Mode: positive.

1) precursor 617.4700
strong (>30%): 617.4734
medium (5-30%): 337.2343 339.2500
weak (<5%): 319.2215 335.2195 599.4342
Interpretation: Ion formula probably C36H66NaO6+. It comes off at 526 s.
Annotated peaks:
m/z 617.4734 C36H66NaO6+ precursor
m/z 339.2500 C18H36NaO4+
m/z 337.2343 C18H34NaO4+

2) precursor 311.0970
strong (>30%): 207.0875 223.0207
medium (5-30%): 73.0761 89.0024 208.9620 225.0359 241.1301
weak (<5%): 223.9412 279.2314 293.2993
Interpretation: Reads as siloxane background ion. This scan alone may not settle the call. It comes off at 490 s.

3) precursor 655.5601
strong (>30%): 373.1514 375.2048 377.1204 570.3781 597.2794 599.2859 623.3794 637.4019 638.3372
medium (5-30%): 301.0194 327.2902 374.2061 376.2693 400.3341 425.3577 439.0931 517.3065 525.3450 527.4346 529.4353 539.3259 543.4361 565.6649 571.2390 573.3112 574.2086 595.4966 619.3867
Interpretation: Ion formula probably C38H75N2O6+. This scan alone may not settle the call. It comes off at 531 s.

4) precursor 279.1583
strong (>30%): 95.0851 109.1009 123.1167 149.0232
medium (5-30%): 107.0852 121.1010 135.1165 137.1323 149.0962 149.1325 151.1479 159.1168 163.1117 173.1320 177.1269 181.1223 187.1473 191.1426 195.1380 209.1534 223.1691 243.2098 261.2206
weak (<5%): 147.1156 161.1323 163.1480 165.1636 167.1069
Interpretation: Likely formula C16H22O4 ([M+H]+, ion C16H23O4+). Likely class: Benzene and substituted derivatives. It comes off at 503 s.
Possible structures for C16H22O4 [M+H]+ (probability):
0.30 Dibutyl phthalate, CCCCOC(=O)c1ccccc1C(=O)OCCCC
0.10 Diisobutyl phthalate, CC(C)COC(=O)c1ccccc1C(=O)OCC(C)C
0.04 MEHP, CCCCC(CC)COC(=O)c1ccccc1C(=O)O
0.56 none of these
Annotated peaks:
m/z 223.1691 C14H23O2+ loss of C2O2
m/z 209.1534 C13H21O2+ loss of C3H2O2
m/z 195.1380 C12H19O2+ loss of C4H4O2
m/z 191.1426 C13H19O+ loss of C3H4O3
m/z 187.1473 C14H19+ loss of C2H4O4
m/z 181.1223 C11H17O2+ loss of C5H6O2
m/z 177.1269 C12H17O+ loss of C4H6O3
m/z 173.1320 C13H17+ loss of C3H6O4
m/z 167.1069 C10H15O2+ loss of C6H8O2
m/z 165.1636 C12H21+ loss of C4H2O4
m/z 163.1480 C12H19+ loss of C4H4O4
m/z 163.1117 C11H15O+ loss of C5H8O3
m/z 161.1323 C12H17+ loss of C4H6O4
m/z 159.1168 C12H15+ loss of C4H8O4
m/z 151.1479 C11H19+ loss of C5H4O4
m/z 149.1325 C11H17+ loss of C5H6O4
m/z 149.0962 C10H13O+ loss of C6H10O3
m/z 149.0232 C8H5O3+ loss of C8H18O
m/z 147.1156 C11H15+ loss of C5H8O4
m/z 137.1323 C10H17+ loss of C6H6O4
m/z 135.1165 C10H15+ loss of C6H8O4
m/z 123.1167 C9H15+ loss of C7H8O4
m/z 121.1010 C9H13+ loss of C7H10O4
m/z 109.1009 C8H13+ loss of C8H10O4
m/z 107.0852 C8H11+ loss of C8H12O4
m/z 95.0851 C7H11+ loss of C9H12O4

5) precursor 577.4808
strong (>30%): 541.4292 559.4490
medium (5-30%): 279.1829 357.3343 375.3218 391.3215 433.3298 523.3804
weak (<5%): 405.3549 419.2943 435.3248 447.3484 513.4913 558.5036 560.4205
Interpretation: The ion is C36H65O5+. This scan alone may not settle the call. Some main peaks are unassigned, so the spectrum may be mixed. It comes off at 499 s.

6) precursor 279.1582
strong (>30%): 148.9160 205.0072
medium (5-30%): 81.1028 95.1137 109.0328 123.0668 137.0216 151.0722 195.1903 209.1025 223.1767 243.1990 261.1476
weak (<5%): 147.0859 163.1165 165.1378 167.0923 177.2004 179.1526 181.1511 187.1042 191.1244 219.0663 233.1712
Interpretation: The ion is C16H23O4+. This scan alone may not settle the call. Some main peaks are unassigned, so the spectrum may be mixed. It comes off at 493 s.

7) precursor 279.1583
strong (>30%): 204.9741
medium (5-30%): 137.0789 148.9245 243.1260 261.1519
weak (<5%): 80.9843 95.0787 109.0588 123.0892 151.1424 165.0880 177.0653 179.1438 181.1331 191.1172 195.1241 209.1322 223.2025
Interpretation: The ion is C16H23O4+. This scan alone may not settle the call. Some main peaks are unassigned, so the spectrum may be mixed. It comes off at 525 s.

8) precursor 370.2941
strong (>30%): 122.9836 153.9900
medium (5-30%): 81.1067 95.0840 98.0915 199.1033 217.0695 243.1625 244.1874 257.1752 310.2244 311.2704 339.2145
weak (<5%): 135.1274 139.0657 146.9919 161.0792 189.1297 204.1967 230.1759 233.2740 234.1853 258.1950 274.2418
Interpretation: Ion formula probably C21H40NO4+. This scan alone may not settle the call. Some main peaks are unassigned, so the spectrum may be mixed. It comes off at 522 s.

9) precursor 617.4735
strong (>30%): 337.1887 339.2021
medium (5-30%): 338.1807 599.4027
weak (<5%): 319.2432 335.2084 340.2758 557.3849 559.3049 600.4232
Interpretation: Ion formula probably C36H66NaO6+. This scan alone may not settle the call. It comes off at 507 s.

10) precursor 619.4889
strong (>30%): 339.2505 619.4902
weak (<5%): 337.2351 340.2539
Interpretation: Tentatively CCCCCCCCCCCCCCCOC(=O)c1coc(COC(=O)CCCCCCCCCCCCCCC)cc1=O or a related isomer (C38H66O6, [M+H]+). It comes off at 522 s.
Possible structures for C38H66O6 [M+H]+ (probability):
0.66 CCCCCCCCCCCCCCCOC(=O)c1coc(COC(=O)CCCCCCCCCCCCCCC)cc1=O
0.34 none of these
Annotated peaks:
m/z 619.4902 C38H67O6+ precursor
m/z 339.2505 C20H35O4+
m/z 337.2351 C20H33O4+

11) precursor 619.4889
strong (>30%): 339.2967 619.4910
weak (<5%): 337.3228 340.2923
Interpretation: Ion formula probably C36H68NaO6+. This scan alone may not settle the call. Some main peaks are unassigned, so the spectrum may be mixed. It comes off at 523 s.

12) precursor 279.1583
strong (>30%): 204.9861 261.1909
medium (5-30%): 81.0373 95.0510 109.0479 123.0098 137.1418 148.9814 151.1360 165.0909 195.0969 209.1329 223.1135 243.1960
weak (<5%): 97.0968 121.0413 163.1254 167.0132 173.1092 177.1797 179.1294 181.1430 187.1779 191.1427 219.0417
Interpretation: The ion is C16H23O4+. This scan alone may not settle the call. Some main peaks are unassigned, so the spectrum may be mixed. It comes off at 503 s.

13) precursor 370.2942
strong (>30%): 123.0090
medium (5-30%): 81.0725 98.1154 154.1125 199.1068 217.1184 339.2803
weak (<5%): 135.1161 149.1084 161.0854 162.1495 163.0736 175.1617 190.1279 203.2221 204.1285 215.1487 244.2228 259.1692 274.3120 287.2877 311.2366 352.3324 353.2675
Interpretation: Ion formula probably C21H40NO4+. This scan alone may not settle the call. It comes off at 502 s.

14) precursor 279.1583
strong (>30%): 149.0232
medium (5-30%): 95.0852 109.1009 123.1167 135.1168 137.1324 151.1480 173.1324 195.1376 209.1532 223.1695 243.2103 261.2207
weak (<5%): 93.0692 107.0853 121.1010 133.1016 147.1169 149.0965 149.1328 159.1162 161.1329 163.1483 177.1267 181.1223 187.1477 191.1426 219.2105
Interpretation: Likely formula C16H22O4 ([M+H]+, ion C16H23O4+). Likely class: Benzene and substituted derivatives. It comes off at 524 s.
Possible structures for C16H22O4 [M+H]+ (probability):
0.30 Dibutyl phthalate, CCCCOC(=O)c1ccccc1C(=O)OCCCC
0.10 Diisobutyl phthalate, CC(C)COC(=O)c1ccccc1C(=O)OCC(C)C
0.04 MEHP, CCCCC(CC)COC(=O)c1ccccc1C(=O)O
0.56 none of these
Annotated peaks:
m/z 223.1695 C14H23O2+ loss of C2O2
m/z 209.1532 C13H21O2+ loss of C3H2O2
m/z 195.1376 C12H19O2+ loss of C4H4O2
m/z 191.1426 C13H19O+ loss of C3H4O3
m/z 177.1267 C12H17O+ loss of C4H6O3
m/z 173.1324 C13H17+ loss of C3H6O4
m/z 151.1480 C11H19+ loss of C5H4O4
m/z 149.1328 C11H17+ loss of C5H6O4
m/z 149.0232 C8H5O3+ loss of C8H18O
m/z 137.1324 C10H17+ loss of C6H6O4
m/z 135.1168 C10H15+ loss of C6H8O4
m/z 123.1167 C9H15+ loss of C7H8O4
m/z 121.1010 C9H13+ loss of C7H10O4
m/z 109.1009 C8H13+ loss of C8H10O4
m/z 95.0852 C7H11+ loss of C9H12O4

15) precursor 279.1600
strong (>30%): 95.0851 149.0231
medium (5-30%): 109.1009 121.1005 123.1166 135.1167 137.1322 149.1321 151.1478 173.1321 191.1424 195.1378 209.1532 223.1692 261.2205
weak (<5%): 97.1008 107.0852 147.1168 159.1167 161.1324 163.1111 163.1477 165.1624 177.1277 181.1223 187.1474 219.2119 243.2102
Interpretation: Fragments with one fitting formula: 173.1321 C13H17+, 151.1478 C11H19+, 149.1321 C11H17+, 137.1322 C10H17+, 135.1167 C10H15+, 123.1166 C9H15+, 121.1005 C9H13+, 109.1009 C8H13+, 95.0851 C7H11+. Ranked ion formulas (unconfirmed): C13H27O4S+, score 0.19. It comes off at 513 s.

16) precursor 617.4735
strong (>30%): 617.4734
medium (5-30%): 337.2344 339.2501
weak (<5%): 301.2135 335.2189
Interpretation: Ion formula probably C36H66NaO6+. It comes off at 505 s.
Annotated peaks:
m/z 617.4734 C36H66NaO6+ precursor
m/z 339.2501 C18H36NaO4+
m/z 337.2344 C18H34NaO4+
m/z 335.2189 C18H32NaO4+

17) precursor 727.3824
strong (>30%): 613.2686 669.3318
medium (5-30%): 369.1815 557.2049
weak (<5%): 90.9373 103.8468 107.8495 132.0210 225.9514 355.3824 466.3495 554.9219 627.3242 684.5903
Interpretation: Ranked ion formulas (unconfirmed): C32H59N2O16+, score 0.12. It comes off at 483 s.

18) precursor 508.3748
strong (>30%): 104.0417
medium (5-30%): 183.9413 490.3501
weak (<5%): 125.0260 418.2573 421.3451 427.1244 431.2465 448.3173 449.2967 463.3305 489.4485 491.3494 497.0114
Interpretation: Ion formula probably C26H55NO6P+. This scan alone may not settle the call. Some main peaks are unassigned, so the spectrum may be mixed. It comes off at 502 s.

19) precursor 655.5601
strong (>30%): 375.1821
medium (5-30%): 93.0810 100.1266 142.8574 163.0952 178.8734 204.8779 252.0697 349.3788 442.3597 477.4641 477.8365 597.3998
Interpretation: Ion formula probably C38H75N2O6+. This scan alone may not settle the call. It comes off at 530 s.

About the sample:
Sample origin: Homo sapiens
Acquired on: LTQ Velos ETD
This injection: method: LC-MS/MS lipidomics, positive mode; clinical group: undiagnosed disease network participant (proband or relative); material: blood plasma
Study: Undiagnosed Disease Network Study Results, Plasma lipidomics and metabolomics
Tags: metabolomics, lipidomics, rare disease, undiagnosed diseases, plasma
